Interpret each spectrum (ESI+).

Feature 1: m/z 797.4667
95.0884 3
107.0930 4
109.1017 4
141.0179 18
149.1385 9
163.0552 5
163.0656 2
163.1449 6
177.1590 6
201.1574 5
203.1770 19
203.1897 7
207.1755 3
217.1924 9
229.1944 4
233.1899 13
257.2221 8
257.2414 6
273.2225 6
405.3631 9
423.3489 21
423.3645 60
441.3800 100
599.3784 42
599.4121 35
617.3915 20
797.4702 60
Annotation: C42H69O14+; most likely C42H68O14 as [M+H]+. No structure assigned. (p = 0.71). RT 24.4 min.
Fragment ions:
  141.0179: C6H5O4+
  163.0552: C13H7+
  233.1899: C16H25O+
  273.2225: C19H29O+
  423.3489: C26H47O4+
  423.3645: C30H47O+
  599.3784: C32H55O10+ loss of C10H14O4
  599.4121: C40H55O4+ loss of C2H14O10
  617.3915: C32H57O11+ loss of C10H12O3
  797.4702: C42H69O14+ (precursor)
Structure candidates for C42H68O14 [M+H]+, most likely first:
  Soyasaponin III, CC1(C)CC(O)C2(C)CCC3(C)C(=CCC4C5(C)CCC(OC6OC(C(=O)O)C(O)C(O)C6OC6OC(CO)C(O)C(O)C6O)C(C)(CO)C5CCC43C)C2C1 (15%)
  something else (85%)

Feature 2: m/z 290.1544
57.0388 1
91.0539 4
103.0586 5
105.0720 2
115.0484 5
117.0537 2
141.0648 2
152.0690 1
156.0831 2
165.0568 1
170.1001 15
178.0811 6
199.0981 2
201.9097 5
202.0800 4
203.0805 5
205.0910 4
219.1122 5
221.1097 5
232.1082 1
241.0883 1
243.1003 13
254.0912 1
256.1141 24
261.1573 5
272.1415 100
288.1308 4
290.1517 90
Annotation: Candidate ion formulas, none certain: C12H24N3O3S+ 0.19. RT 24.5 min.

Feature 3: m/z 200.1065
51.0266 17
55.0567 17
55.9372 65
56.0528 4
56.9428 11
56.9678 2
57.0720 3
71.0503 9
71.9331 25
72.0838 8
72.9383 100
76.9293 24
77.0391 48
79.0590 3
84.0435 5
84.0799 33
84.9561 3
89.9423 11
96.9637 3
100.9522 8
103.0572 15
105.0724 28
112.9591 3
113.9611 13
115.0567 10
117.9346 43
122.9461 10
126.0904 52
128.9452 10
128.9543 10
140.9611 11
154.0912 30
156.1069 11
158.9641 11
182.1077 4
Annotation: Ion formula probably C13H14NO+. A better scan would help confirm this. Some main peaks are unassigned, so the spectrum may be mixed. RT 24.6 min.

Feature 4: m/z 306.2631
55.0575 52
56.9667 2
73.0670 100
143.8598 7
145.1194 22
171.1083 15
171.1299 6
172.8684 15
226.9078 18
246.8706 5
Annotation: Ion formula probably C16H36NO4+. A better scan would help confirm this. Some main peaks are unassigned, so the spectrum may be mixed. RT 24.6 min.

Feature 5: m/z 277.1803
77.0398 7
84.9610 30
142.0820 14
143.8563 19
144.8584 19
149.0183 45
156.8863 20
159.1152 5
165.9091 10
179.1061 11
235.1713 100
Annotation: Ion formula probably C17H25O3+. A better scan would help confirm this. RT 24.5 min.

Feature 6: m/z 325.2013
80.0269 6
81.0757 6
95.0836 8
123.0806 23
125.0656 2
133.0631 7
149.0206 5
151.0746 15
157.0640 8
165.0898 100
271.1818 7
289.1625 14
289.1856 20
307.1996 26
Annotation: Candidate ion formulas, none certain: C19H25N4O+ 0.22. RT 24.5 min.

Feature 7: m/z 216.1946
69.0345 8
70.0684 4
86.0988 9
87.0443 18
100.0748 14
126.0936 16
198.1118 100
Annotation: Fragments with one fitting formula: 87.0443 C4H7O2+. RT 24.4 min.

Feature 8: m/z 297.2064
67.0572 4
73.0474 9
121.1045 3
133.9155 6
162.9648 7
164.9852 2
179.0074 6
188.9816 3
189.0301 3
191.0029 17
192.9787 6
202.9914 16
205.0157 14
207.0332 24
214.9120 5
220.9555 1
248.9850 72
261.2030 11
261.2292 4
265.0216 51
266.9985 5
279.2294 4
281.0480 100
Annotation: Likely siloxane background ion. (p = 0.95). RT 24.5 min.

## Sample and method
Source given for the study: vinegar
MS platform: Agilent 5977B,  TripleTOF5600
Material: commercial vinegar
Title: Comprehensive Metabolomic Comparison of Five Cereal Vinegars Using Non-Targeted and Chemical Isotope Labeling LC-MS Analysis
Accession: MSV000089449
